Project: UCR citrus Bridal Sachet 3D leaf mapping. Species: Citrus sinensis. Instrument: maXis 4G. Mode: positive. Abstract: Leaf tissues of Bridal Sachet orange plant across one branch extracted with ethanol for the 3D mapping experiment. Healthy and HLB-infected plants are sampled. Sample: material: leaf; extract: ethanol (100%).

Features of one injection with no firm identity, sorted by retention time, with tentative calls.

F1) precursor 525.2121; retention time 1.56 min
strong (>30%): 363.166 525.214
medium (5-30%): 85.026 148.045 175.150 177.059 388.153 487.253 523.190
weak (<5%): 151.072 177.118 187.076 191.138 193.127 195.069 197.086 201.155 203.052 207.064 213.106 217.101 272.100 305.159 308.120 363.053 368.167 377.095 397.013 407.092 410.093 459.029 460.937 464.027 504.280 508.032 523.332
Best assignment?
Tentative composition C20H38NaO14+. This ion alone may not settle the call.

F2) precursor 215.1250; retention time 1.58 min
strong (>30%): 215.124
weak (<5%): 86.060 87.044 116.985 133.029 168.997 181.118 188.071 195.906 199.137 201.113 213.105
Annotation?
Composition C9H20NaO4+; not identified further. This ion alone may not settle the call.

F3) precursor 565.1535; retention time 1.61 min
strong (>30%): 283.061 [C16H11O5+] 313.068 [C17H13O6+] 397.083 433.108 [C21H21O10+] 565.158 [C26H29O14+ precursor]
medium (5-30%): 116.040 147.117 [C11H15+] 152.068 177.061 191.089 [C8H15O5+] 215.124 256.071 267.026 272.118 281.083 284.073 285.022 [C11H9O9+] 295.056 [C17H11O5+] 301.081 307.053 310.070 323.096 [C12H19O10+] 323.119 337.080 349.068 359.126 [C23H19O4+] 364.063 367.080 [C20H15O7+] 368.163 379.088 [C14H19O12+] 389.026 415.103 431.104 514.091 522.165 562.259
Which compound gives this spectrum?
C26H29O14+; most likely C26H28O14 as [M+H]+. No structure assigned.

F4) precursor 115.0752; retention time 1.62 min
strong (>30%): 115.075 [C6H11O2+ precursor]
medium (5-30%): 90.947 97.063 [C6H9O+ (H2O lost)]
Best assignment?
C6H11O2+; most likely C6H10O2 as [M+H]+. No structure assigned.
Possible structures for C6H10O2 [M+H]+ (probability): Cyclopentanecarboxylic acid, O=C(O)C1CCCC1, p=14%; 5-Hexanolide, CC1CCCC(=O)O1, p=4%; Hexane-2,5-dione, CC(=O)CCC(C)=O, p=4%; Gamma-Caprolactone, CCC1CCC(=O)O1, p=3%; other, p=75%

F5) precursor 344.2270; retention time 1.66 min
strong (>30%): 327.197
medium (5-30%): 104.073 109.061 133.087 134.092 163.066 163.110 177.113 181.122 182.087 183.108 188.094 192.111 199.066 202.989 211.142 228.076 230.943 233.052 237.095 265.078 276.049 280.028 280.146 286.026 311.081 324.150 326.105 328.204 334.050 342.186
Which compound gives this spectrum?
Tentative composition C14H34NO8+. This scan alone may not settle the call.

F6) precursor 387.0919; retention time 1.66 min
strong (>30%): 177.054 [C10H9O3+]
medium (5-30%): 117.032 [C8H5O+] 145.032 178.054
weak (<5%): 107.047 116.962 123.122 124.070 133.074 134.038 146.033 147.046 149.094 163.075 175.100 177.009 186.097 193.143 207.134 209.096 215.127 234.084 255.117 262.084 272.013 303.103 308.124 327.205 338.041 346.950 353.065 356.151 359.171 371.231 372.227 385.146
Best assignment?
C16H19O11+; most likely C16H18O11 as [M+H]+. No structure assigned. This scan alone may not settle the call.
Possible structures for C16H18O11 [M+H]+ (probability): O-Feruloylgalactaric acid, COc1cc(C=CC(=O)OC(C(=O)O)C(O)C(O)C(O)C(=O)O)ccc1O, p=26%; other, p=74%

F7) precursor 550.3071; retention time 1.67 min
strong (>30%): 133.085 [C6H13O3+] 371.226 [C16H35O9+] 550.306 [C22H48NO14+ precursor]
medium (5-30%): 89.060 [C4H9O2+] 163.076 [C10H11O2+] 177.053 [C10H9O3+] 199.035 206.046 207.063 [C11H11O4+] 207.083 211.118 [C8H19O6+] 270.958 341.032 372.230 410.009 450.960 526.503 529.231 545.958 548.251
weak (<5%): 176.007 177.108 192.000 195.126 207.039 207.118 [C16H15+] 225.048 239.106 [C16H15O2+] 273.129 [C20H17O+] 288.871 322.938 372.188 [C14H30NO10+] 373.244 508.143 531.193 531.271
Best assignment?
C22H48NO14+; most likely C22H44O14 as [M+NH4]+. No structure assigned. This scan alone may not settle the call.
Possible structures for C22H44O14 [M+NH4]+ (probability): OCCOCCOCCOCCOCCOCCOCCOCCOC1OC(CO)C(O)C(O)C1O (in silico), p=16%; other, p=84%

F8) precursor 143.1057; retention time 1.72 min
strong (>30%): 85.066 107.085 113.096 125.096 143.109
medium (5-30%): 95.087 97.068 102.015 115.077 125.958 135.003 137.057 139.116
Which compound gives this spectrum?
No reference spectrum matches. Tentative formulas, best first: C8H15O2+ (42% of fragment height). Top candidate: [M+H]+ of C8H14O2. Under C8H15O2+: assigned ions: 125.096 C8H13O+, 113.096 C7H13O+, 107.085 C8H11+. Neutral losses: H2O to 125.096, CH2O to 113.096, 2 H2O to 107.085.

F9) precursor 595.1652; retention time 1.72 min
strong (>30%): 307.061 [C18H11O5+] 325.071 [C18H13O6+] 337.073 355.083 379.075 409.086 433.108 [C21H21O10+] 457.116 [C16H25O15+] 458.118 475.123 [C23H23O11+] 559.152 577.160 578.159 595.167 [C27H31O15+ precursor]
medium (5-30%): 111.004 195.030 [C9H7O5+] 225.155 306.101 309.074 [C18H13O5+] 314.076 323.051 342.999 343.076 349.068 356.085 361.072 [C14H17O11+] 403.071 [C12H19O15+] 415.258 421.089 439.101 439.128 475.664 499.111 [C21H23O14+ (C6H8O lost)] 500.125 561.151 592.261
Which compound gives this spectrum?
Composition C27H31O15+; not identified further.

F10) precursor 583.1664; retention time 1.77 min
strong (>30%): 121.029 [C7H5O2+] 297.053 433.113 [C21H21O10+]
medium (5-30%): 134.043 145.038 177.016 [C9H5O4+] 193.049 [C10H9O4+] 195.028 [C9H7O5+] 205.081 206.048 231.016 252.075 279.026 279.055 [C6H15O12+] 285.104 287.021 [C7H11O12+] 313.066 330.082 331.074 341.119 [C16H21O8+] 353.058 [C8H17O15+] 355.082 [C19H15O7+] 401.168 415.103 429.183 434.111 437.096 447.131 451.131 452.097 455.082 [C19H19O13+] 478.072 510.105 562.270 565.164 580.556
Which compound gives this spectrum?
Composition C26H31O15+; not identified further. This scan alone may not settle the call.

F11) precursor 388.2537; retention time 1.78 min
strong (>30%): 133.086 [C6H13O3+] 371.228 [C16H35O9+ (NH3 lost)]
medium (5-30%): 89.062 107.052 109.097 130.087 134.085 148.982 158.992 177.053 [C10H9O3+] 177.114 178.060 193.048 204.092 221.034 221.137 223.112 225.145 [C13H21O3+] 231.020 235.087 244.060 256.151 265.163 266.100 278.048 303.142 308.051 312.164 317.057 323.090 328.211 359.149 370.103 372.230 372.256 388.254 [C16H38NO9+ precursor]
What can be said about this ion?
Composition C16H38NO9+; not identified further. Class: Organooxygen compounds. This scan alone may not settle the call.

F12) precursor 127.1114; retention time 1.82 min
strong (>30%): 109.101 [C8H13+ (H2O lost)] 127.112 [C8H15O+ precursor]
medium (5-30%): 88.026 99.077 110.102
Annotation?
C8H15O+; most likely C8H14O as [M+H]+. No structure assigned.

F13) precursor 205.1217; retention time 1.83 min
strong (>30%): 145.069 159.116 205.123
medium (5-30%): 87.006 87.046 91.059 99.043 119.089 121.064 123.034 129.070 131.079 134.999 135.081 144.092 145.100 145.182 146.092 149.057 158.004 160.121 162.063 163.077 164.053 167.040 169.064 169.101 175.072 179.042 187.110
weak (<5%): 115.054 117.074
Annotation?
Tentative composition C13H17O2+.

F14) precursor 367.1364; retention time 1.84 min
strong (>30%): 263.126 367.137 [C16H24NaO8+ precursor]
medium (5-30%): 91.051 117.017 [C4H5O4+] 126.999 [C3H4NaO4+] 146.987 147.044 [C9H7O2+] 148.050 167.072 171.086 177.061 177.119 219.178
weak (<5%): 85.028 [C4H5O2+] 105.034 [C7H5O+] 192.044 228.031 230.039 262.147 264.146 265.106 305.145 328.877 351.283 365.162
Best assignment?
C16H24NaO8+; most likely C16H24O8 as [M+Na]+. No structure assigned. This scan alone may not settle the call.

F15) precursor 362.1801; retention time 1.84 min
strong (>30%): 123.116 [C9H15+] 205.123 [C13H17O2+] 223.134 [C13H19O3+]
medium (5-30%): 79.060 105.070 [C8H9+] 119.090 121.100 [C9H13+] 125.058 [C7H9O2+] 135.034 135.076 143.091 149.062 155.054 [C4H11O6+] 159.120 161.135 167.071 [C9H11O3+] 168.072 174.970 185.110 195.049 [C6H11O7+] 198.121 200.039 [C4H10NO8+] 204.053 206.132 211.058 224.130 229.078 235.111 253.109 [C13H17O5+] 255.053 293.222 297.103 309.128 344.127 344.151 346.118
What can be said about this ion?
C16H28NO8+; most likely C16H24O8 as [M+NH4]+. No structure assigned. This scan alone may not settle the call.

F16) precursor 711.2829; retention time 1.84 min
strong (>30%): 367.136
medium (5-30%): 127.000 [C3H4NaO4+] 160.109 167.069 [C9H11O3+] 170.108 178.060 183.083 215.058 215.111 223.133 [C13H19O3+] 237.027 263.120 264.122 269.122 [C10H21O8+] 272.141 281.137 285.117 [C10H21O9+] 300.106 305.135 306.150 349.029 351.075 365.117 368.141 368.190 368.966 [C11H6NaO13+] 387.040 426.968 433.098 [C17H21O13+] 488.150 491.000 522.113 552.570 584.783 626.268 690.339
Best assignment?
Composition C32H48NaO16+; not identified further. This scan alone may not settle the call.
